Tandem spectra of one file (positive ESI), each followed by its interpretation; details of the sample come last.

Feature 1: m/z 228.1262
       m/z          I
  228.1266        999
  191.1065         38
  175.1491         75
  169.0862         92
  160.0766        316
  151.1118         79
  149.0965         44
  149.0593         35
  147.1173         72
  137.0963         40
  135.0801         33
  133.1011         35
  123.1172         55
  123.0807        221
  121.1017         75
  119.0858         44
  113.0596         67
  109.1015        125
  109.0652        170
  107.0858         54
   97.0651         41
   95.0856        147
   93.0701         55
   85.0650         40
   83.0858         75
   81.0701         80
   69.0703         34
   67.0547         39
Fragments with one fitting formula: 151.1118 C10H15O+, 147.1173 C11H15+, 133.1011 C10H13+, 123.1172 C9H15+, 121.1017 C9H13+, 119.0858 C9H11+, 109.1015 C8H13+, 107.0858 C8H11+, 95.0856 C7H11+, 93.0701 C7H9+, 83.0858 C6H11+, 81.0701 C6H9+, 69.0703 C5H9+, 67.0547 C5H7+. It comes off at 251 s.

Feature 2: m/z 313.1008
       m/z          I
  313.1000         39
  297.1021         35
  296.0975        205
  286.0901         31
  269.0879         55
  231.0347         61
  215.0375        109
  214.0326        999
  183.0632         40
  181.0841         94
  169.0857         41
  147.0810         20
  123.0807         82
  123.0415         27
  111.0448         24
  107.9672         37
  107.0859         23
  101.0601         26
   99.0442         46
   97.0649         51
Tentative composition C17H17N2O2S+. Estimated probability 0.67. It comes off at 252 s.
Assigned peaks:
  m/z 313.1000 precursor
  m/z 296.0975 C17H16N2OS+•
  m/z 214.0326 C12H8NOS+
  m/z 99.0442 C5H7O2+
  m/z 97.0649 C6H9O+

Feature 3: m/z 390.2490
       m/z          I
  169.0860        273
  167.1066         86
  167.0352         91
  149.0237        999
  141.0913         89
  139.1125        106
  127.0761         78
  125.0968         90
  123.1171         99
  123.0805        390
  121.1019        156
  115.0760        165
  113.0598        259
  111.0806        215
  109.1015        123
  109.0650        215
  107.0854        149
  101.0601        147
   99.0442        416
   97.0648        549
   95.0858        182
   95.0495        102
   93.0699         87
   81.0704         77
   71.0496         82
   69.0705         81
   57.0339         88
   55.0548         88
Tentative composition C19H36NO7+. This scan alone may not settle the call. Estimated probability 0.80. It comes off at 252 s.
Assigned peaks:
  m/z 169.0860 C9H13O3+
  m/z 167.1066 C10H15O2+
  m/z 167.0352 C8H7O4+
  m/z 149.0237 C8H5O3+
  m/z 141.0913 C8H13O2+
  m/z 139.1125 C9H15O+
  m/z 127.0761 C7H11O2+
  m/z 125.0968 C8H13O+
  m/z 123.1171 C9H15+
  m/z 121.1019 C9H13+
  m/z 115.0760 C6H11O2+
  m/z 113.0598 C6H9O2+
  m/z 111.0806 C7H11O+
  m/z 109.1015 C8H13+
  m/z 109.0650 C7H9O+
  m/z 107.0854 C8H11+
  m/z 101.0601 C5H9O2+
  m/z 99.0442 C5H7O2+
  m/z 97.0648 C6H9O+
  m/z 95.0858 C7H11+
  m/z 95.0495 C6H7O+
  m/z 93.0699 C7H9+
  m/z 81.0704 C6H9+
  m/z 71.0496 C4H7O+
  m/z 69.0705 C5H9+
  m/z 57.0339 C3H5O+
  m/z 55.0548 C4H7+

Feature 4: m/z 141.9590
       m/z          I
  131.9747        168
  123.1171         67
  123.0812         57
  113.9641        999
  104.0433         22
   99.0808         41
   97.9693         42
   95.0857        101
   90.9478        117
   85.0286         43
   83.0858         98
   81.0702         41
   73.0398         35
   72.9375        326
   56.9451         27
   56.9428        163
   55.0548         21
Likely iron adduct ion: FeC3H4NO2+. Estimated probability 0.97. It comes off at 254 s.

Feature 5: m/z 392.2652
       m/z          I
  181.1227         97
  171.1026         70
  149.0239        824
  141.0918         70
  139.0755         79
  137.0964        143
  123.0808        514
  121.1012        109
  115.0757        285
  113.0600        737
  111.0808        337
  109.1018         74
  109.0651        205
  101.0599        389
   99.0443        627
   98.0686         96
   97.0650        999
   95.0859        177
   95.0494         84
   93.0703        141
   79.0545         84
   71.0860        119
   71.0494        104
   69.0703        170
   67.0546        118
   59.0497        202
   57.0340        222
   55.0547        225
Likely formula C19H34O7 ([M+NH4]+, ion C19H38NO7+). Estimated probability 0.88. It comes off at 256 s.
Assigned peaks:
  m/z 181.1227 C11H17O2+
  m/z 171.1026 C9H15O3+
  m/z 149.0239 C8H5O3+
  m/z 141.0918 C8H13O2+
  m/z 139.0755 C8H11O2+
  m/z 137.0964 C9H13O+
  m/z 121.1012 C9H13+
  m/z 115.0757 C6H11O2+
  m/z 113.0600 C6H9O2+
  m/z 111.0808 C7H11O+
  m/z 109.1018 C8H13+
  m/z 109.0651 C7H9O+
  m/z 101.0599 C5H9O2+
  m/z 99.0443 C5H7O2+
  m/z 97.0650 C6H9O+
  m/z 95.0859 C7H11+
  m/z 95.0494 C6H7O+
  m/z 93.0703 C7H9+
  m/z 79.0545 C6H7+
  m/z 71.0860 C5H11+
  m/z 71.0494 C4H7O+
  m/z 69.0703 C5H9+
  m/z 67.0546 C5H7+
  m/z 59.0497 C3H7O+
  m/z 57.0340 C3H5O+
  m/z 55.0547 C4H7+

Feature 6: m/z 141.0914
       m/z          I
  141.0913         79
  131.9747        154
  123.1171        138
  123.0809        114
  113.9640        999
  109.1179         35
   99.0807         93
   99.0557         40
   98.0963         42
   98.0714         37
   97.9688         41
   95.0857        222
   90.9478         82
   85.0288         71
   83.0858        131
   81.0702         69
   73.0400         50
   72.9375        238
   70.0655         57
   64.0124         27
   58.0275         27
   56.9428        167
Likely formula C8H12O2 ([M+H]+, ion C8H13O2+). Some main peaks are unassigned, so the spectrum may be mixed. It comes off at 257 s.

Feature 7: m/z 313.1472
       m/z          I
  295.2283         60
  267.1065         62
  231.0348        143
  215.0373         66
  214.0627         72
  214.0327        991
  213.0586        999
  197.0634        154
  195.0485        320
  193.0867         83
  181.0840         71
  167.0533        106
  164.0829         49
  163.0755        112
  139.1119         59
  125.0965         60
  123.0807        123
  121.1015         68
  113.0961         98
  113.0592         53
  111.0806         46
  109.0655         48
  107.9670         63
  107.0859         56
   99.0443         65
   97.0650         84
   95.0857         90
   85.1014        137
Fragments with one fitting formula: 139.1119 C9H15O+, 125.0965 C8H13O+, 121.1015 C9H13+, 113.0961 C7H13O+, 107.0859 C8H11+, 99.0443 C5H7O2+, 97.0650 C6H9O+, 95.0857 C7H11+, 85.1014 C6H13+. It comes off at 260 s.

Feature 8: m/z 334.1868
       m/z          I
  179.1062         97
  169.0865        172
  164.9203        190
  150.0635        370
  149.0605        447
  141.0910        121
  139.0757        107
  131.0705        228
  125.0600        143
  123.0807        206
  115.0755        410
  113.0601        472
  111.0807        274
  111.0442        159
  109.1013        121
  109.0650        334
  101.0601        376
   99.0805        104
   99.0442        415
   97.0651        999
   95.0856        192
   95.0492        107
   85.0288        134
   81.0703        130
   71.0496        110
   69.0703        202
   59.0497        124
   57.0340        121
Likely formula C15H24O7 ([M+NH4]+, ion C15H28NO7+). Estimated probability 0.88. It comes off at 261 s.
Assigned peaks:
  m/z 179.1062 C11H15O2+
  m/z 169.0865 C9H13O3+
  m/z 149.0605 C9H9O2+
  m/z 141.0910 C8H13O2+
  m/z 139.0757 C8H11O2+
  m/z 131.0705 C6H11O3+
  m/z 125.0600 C7H9O2+
  m/z 115.0755 C6H11O2+
  m/z 113.0601 C6H9O2+
  m/z 111.0807 C7H11O+
  m/z 111.0442 C6H7O2+
  m/z 109.1013 C8H13+
  m/z 109.0650 C7H9O+
  m/z 101.0601 C5H9O2+
  m/z 99.0805 C6H11O+
  m/z 99.0442 C5H7O2+
  m/z 97.0651 C6H9O+
  m/z 95.0856 C7H11+
  m/z 95.0492 C6H7O+
  m/z 85.0288 C4H5O2+
  m/z 81.0703 C6H9+
  m/z 71.0496 C4H7O+
  m/z 69.0703 C5H9+
  m/z 59.0497 C3H7O+
  m/z 57.0340 C3H5O+
Candidates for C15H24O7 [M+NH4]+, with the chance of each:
  CC1(C)OCC(C2OC(C)(C)OC2C2OC(C)(C)OC2=O)O1 0.11
  other 0.89

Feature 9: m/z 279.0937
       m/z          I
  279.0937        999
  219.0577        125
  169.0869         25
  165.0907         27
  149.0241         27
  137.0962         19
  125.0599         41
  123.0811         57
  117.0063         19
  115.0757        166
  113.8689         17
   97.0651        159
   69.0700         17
Ion formula C18H16OP+; adduct and structure open. It comes off at 263 s.

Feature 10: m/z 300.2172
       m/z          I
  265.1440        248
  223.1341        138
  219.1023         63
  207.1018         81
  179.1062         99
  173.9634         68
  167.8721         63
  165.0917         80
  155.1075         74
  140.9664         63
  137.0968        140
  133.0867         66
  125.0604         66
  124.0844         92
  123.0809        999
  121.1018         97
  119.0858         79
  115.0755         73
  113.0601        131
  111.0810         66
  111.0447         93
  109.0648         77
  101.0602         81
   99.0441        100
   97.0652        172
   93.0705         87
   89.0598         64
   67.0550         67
Tentative composition C16H30NO4+. Estimated probability 0.85. It comes off at 263 s.
Assigned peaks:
  m/z 223.1341 C13H19O3+
  m/z 165.0917 C10H13O2+
  m/z 155.1075 C9H15O2+
  m/z 137.0968 C9H13O+
  m/z 125.0604 C7H9O2+
  m/z 121.1018 C9H13+
  m/z 119.0858 C9H11+
  m/z 115.0755 C6H11O2+
  m/z 113.0601 C6H9O2+
  m/z 111.0810 C7H11O+
  m/z 111.0447 C6H7O2+
  m/z 109.0648 C7H9O+
  m/z 101.0602 C5H9O2+
  m/z 99.0441 C5H7O2+
  m/z 97.0652 C6H9O+
  m/z 93.0705 C7H9+
  m/z 67.0550 C5H7+

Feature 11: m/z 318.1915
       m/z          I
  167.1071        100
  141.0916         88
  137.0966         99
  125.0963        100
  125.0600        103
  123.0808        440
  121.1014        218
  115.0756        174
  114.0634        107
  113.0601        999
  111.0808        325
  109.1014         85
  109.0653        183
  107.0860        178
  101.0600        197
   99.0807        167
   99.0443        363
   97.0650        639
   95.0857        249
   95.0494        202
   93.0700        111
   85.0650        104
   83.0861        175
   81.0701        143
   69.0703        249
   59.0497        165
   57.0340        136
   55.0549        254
Likely formula C15H24O6 ([M+NH4]+, ion C15H28NO6+). Estimated probability 0.85. It comes off at 265 s.
Assigned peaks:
  m/z 167.1071 C10H15O2+
  m/z 141.0916 C8H13O2+
  m/z 137.0966 C9H13O+
  m/z 125.0963 C8H13O+
  m/z 125.0600 C7H9O2+
  m/z 121.1014 C9H13+
  m/z 115.0756 C6H11O2+
  m/z 113.0601 C6H9O2+
  m/z 111.0808 C7H11O+
  m/z 109.1014 C8H13+
  m/z 109.0653 C7H9O+
  m/z 107.0860 C8H11+
  m/z 101.0600 C5H9O2+
  m/z 99.0807 C6H11O+
  m/z 99.0443 C5H7O2+
  m/z 97.0650 C6H9O+
  m/z 95.0857 C7H11+
  m/z 95.0494 C6H7O+
  m/z 93.0700 C7H9+
  m/z 85.0650 C5H9O+
  m/z 83.0861 C6H11+
  m/z 81.0701 C6H9+
  m/z 69.0703 C5H9+
  m/z 59.0497 C3H7O+
  m/z 57.0340 C3H5O+
  m/z 55.0549 C4H7+

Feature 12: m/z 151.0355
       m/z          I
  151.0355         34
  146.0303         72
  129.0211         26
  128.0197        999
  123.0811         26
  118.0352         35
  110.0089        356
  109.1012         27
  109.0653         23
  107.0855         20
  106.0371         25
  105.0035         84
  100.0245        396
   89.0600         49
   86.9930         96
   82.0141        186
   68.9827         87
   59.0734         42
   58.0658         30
Likely magnesium adduct ion: MgC5H7N2O2+. Estimated probability 0.79. It comes off at 266 s.

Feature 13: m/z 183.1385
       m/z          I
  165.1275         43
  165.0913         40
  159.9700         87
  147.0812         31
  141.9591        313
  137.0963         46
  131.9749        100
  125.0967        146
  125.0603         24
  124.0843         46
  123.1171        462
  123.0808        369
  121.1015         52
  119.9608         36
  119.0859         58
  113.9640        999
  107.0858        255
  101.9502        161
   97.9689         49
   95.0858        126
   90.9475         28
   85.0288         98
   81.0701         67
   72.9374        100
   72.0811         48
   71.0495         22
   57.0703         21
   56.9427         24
Likely formula C11H18O2 ([M+H]+, ion C11H19O2+). Some main peaks are unassigned, so the spectrum may be mixed. It comes off at 271 s.

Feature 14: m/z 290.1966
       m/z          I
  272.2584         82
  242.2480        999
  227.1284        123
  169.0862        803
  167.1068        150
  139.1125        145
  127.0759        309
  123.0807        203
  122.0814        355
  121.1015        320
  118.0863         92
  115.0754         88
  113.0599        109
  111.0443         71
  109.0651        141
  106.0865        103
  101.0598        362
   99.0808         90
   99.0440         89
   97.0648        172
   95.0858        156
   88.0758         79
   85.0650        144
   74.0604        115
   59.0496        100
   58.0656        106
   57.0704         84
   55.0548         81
Tentative composition C14H28NO5+. Estimated probability 0.75. It comes off at 271 s.
Assigned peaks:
  m/z 227.1284 C12H19O4+
  m/z 139.1125 C9H15O+
  m/z 127.0759 C7H11O2+
  m/z 121.1015 C9H13+
  m/z 115.0754 C6H11O2+
  m/z 113.0599 C6H9O2+
  m/z 111.0443 C6H7O2+
  m/z 109.0651 C7H9O+
  m/z 101.0598 C5H9O2+
  m/z 99.0808 C6H11O+
  m/z 99.0440 C5H7O2+
  m/z 97.0648 C6H9O+
  m/z 95.0858 C7H11+
  m/z 85.0650 C5H9O+
  m/z 59.0496 C3H7O+
  m/z 57.0704 C4H9+
  m/z 55.0548 C4H7+

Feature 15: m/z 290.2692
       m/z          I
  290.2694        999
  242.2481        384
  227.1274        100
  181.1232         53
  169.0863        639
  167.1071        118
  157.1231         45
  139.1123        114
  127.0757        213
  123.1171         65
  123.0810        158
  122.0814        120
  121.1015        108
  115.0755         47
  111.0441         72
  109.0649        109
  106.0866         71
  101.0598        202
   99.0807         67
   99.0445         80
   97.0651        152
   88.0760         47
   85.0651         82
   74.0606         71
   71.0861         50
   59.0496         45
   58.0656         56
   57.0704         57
Likely formula C16H35NO3 ([M+H]+, ion C16H36NO3+). Estimated probability 0.84. It comes off at 272 s.
Assigned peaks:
  m/z 290.2694 precursor
  m/z 242.2481 C15H32NO+
  m/z 157.1231 C9H17O2+
  m/z 139.1123 C9H15O+
  m/z 127.0757 C7H11O2+
  m/z 123.1171 C9H15+
  m/z 122.0814 C4H12NO3+
  m/z 121.1015 C9H13+
  m/z 115.0755 C6H11O2+
  m/z 109.0649 C7H9O+
  m/z 106.0866 C4H12NO2+
  m/z 101.0598 C5H9O2+
  m/z 99.0807 C6H11O+
  m/z 99.0445 C5H7O2+
  m/z 97.0651 C6H9O+
  m/z 88.0760 C4H10NO+
  m/z 85.0651 C5H9O+
  m/z 74.0606 C3H8NO+
  m/z 71.0861 C5H11+
  m/z 59.0496 C3H7O+
  m/z 58.0656 C3H8N+
  m/z 57.0704 C4H9+
Candidates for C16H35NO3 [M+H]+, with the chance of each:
  N,N-bis(2-hydroxyethyl)dodecan-1-amine oxide, CCCCCCCCCCCC[N+]([O-])(CCO)CCO 0.21
  other 0.79

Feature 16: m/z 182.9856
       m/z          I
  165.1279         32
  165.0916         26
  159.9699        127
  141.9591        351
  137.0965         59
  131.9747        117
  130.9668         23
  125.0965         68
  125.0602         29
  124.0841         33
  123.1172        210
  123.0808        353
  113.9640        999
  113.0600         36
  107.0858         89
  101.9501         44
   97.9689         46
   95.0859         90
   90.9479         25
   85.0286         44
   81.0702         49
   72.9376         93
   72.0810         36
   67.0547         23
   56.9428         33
Likely iron adduct ion: FeC5H7N2O2+. Estimated probability 0.75. It comes off at 272 s.

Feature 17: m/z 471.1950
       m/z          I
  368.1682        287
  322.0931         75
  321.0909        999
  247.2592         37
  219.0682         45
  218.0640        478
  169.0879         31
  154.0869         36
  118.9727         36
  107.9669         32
Likely formula C25H30N2O5S ([M+H]+, ion C25H31N2O5S+). Estimated probability 0.83. It comes off at 280 s.
Assigned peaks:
  m/z 368.1682 C22H26NO2S+
  m/z 321.0909 C15H17N2O4S+
  m/z 218.0640 C12H12NOS+

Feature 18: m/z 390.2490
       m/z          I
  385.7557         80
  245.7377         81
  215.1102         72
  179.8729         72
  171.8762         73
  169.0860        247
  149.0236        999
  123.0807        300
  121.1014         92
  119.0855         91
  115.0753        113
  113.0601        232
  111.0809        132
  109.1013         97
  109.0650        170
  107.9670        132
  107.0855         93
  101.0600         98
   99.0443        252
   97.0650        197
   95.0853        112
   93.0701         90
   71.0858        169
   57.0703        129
Tentative composition C19H36NO7+. Estimated probability 0.81. It comes off at 283 s.
Assigned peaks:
  m/z 169.0860 C9H13O3+
  m/z 149.0236 C8H5O3+
  m/z 121.1014 C9H13+
  m/z 119.0855 C9H11+
  m/z 115.0753 C6H11O2+
  m/z 113.0601 C6H9O2+
  m/z 111.0809 C7H11O+
  m/z 109.1013 C8H13+
  m/z 109.0650 C7H9O+
  m/z 107.0855 C8H11+
  m/z 101.0600 C5H9O2+
  m/z 99.0443 C5H7O2+
  m/z 97.0650 C6H9O+
  m/z 95.0853 C7H11+
  m/z 93.0701 C7H9+
  m/z 71.0858 C5H11+
  m/z 57.0703 C4H9+

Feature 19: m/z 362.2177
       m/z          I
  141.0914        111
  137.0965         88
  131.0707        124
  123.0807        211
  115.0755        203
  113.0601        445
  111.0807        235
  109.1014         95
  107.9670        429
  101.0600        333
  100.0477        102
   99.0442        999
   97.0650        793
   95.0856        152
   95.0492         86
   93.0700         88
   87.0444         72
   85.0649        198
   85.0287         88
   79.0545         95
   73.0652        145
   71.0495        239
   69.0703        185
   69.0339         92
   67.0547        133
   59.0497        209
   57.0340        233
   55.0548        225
Tentative composition C17H32NO7+. Estimated probability 0.67. It comes off at 290 s.
Assigned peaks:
  m/z 141.0914 C8H13O2+
  m/z 137.0965 C9H13O+
  m/z 131.0707 C6H11O3+
  m/z 115.0755 C6H11O2+
  m/z 113.0601 C6H9O2+
  m/z 111.0807 C7H11O+
  m/z 109.1014 C8H13+
  m/z 101.0600 C5H9O2+
  m/z 99.0442 C5H7O2+
  m/z 97.0650 C6H9O+
  m/z 95.0856 C7H11+
  m/z 95.0492 C6H7O+
  m/z 93.0700 C7H9+
  m/z 87.0444 C4H7O2+
  m/z 85.0649 C5H9O+
  m/z 85.0287 C4H5O2+
  m/z 79.0545 C6H7+
  m/z 73.0652 C4H9O+
  m/z 71.0495 C4H7O+
  m/z 69.0703 C5H9+
  m/z 69.0339 C4H5O+
  m/z 67.0547 C5H7+
  m/z 59.0497 C3H7O+
  m/z 57.0340 C3H5O+
  m/z 55.0548 C4H7+

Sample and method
Species: Homo sapiens
Mass spectrometer: Q Exactive
Treatment: no bleaching (control)
Method: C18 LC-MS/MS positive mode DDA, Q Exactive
Material: tooth crown (enamel and dentin)
Study: phase 3 300 human teeth samples
